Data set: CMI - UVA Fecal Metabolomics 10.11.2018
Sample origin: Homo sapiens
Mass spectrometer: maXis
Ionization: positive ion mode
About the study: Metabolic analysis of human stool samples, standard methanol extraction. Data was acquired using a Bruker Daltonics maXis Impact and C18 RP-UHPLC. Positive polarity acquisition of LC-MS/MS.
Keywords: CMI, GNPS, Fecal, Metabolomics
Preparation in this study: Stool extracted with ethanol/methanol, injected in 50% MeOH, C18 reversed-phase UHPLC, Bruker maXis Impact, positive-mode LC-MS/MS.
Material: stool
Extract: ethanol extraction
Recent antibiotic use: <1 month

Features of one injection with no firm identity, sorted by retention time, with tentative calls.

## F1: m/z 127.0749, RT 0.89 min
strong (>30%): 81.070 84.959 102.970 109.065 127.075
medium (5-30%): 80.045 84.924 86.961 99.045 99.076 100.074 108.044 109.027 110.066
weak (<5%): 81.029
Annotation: C7H11O2+; most likely C7H10O2 as [M+H]+. No structure assigned.

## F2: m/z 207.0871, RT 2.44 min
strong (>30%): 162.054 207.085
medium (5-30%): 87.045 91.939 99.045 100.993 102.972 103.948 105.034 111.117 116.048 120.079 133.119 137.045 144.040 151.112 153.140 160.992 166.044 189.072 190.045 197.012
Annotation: Fragments with one fitting formula: 87.045 C4H7O2+. No confident formula. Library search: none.

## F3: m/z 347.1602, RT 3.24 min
strong (>30%): 227.117 [C14H15N2O+] 241.098 255.113 [C15H15N2O2+] 283.108 [C16H15N2O3+] 301.119 345.095
medium (5-30%): 95.083 99.081 [C6H11O+] 109.101 [C8H13+] 155.106 [C9H15O2+] 168.080 [C12H10N+] 183.094 184.097 [C9H14NO3+] 196.073 197.069 198.078 [C12H10N2O+•] 199.125 209.106 [C14H13N2+] 210.098 211.086 [C13H11N2O+] 212.094 [C13H12N2O+•] 213.099 [C10H15NO4+•] 226.074 229.096 [C13H13N2O2+] 229.134 240.088 [C14H12N2O2+•] 242.101 256.115 257.128 [C15H17N2O2+] 284.065 284.113 285.125 302.126 [C16H18N2O4+•] 303.133 [C16H19N2O4+] 315.049 347.156 [C18H23N2O5+ (precursor)]
Annotation: C18H23N2O5+; most likely C18H22N2O5 as [M+H]+. No structure assigned. (p = 0.92)

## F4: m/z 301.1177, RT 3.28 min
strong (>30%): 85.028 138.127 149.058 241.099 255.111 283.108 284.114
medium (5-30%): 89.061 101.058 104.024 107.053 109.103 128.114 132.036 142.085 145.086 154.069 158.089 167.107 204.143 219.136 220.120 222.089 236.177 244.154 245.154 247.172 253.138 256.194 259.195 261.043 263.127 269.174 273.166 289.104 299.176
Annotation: Composition C16H17N2O4+; not identified further. Some main peaks are unassigned, so the spectrum may be mixed.

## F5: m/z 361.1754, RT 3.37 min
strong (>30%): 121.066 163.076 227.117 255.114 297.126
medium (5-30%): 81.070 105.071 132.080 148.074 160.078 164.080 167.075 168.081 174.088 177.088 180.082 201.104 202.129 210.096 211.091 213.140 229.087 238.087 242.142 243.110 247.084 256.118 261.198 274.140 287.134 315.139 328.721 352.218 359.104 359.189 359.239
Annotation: Best ion formula, uncertain: C19H25N2O5+.

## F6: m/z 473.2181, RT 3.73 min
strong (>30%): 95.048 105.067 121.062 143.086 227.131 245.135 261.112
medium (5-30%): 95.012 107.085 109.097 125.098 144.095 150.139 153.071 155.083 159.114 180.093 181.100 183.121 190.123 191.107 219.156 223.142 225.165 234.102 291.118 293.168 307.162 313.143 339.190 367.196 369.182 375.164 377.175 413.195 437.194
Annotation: Losses from the precursor: C2H4O2 to 413.195. Fragments with one fitting formula: 107.085 C8H11+, 95.012 C5H3O2+. No confident formula. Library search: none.

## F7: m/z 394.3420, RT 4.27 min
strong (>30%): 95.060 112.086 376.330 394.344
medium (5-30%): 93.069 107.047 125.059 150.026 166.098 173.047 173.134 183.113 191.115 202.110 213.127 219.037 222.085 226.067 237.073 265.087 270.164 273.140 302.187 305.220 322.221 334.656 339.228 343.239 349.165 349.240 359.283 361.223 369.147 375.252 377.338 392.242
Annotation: Losses from the precursor: H2O to 376.330. Fragments with one fitting formula: 95.060 C5H7N2+. No confident formula. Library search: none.

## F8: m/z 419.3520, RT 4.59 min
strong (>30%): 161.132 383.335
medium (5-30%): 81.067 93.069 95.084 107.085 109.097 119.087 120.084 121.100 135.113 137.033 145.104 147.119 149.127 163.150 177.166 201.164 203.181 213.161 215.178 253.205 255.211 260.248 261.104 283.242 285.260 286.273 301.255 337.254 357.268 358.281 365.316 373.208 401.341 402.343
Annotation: Composition C27H47O3+; not identified further.

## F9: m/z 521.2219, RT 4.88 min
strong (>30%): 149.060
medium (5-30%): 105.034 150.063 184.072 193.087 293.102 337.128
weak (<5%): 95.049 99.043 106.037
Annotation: Best ion formula, uncertain: C26H34NO10+. The selected precursor is its M+1 isotope peak. (p = 0.70)

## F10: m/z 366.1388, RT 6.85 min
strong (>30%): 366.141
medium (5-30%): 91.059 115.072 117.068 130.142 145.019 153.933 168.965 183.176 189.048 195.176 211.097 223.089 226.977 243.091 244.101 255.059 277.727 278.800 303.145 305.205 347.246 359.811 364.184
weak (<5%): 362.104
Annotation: Best ion formula, uncertain: C20H22NaO5+. The selected precursor is its M+1 isotope peak.

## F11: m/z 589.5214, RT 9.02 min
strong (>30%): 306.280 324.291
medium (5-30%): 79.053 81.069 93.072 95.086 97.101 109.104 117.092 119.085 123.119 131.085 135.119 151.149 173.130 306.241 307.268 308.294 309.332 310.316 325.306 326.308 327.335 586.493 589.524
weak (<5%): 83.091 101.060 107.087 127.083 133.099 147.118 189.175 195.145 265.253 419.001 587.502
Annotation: Best ion formula, uncertain: C38H69O4+. This scan alone may not settle the call. Some main peaks are unassigned, so the spectrum may be mixed.
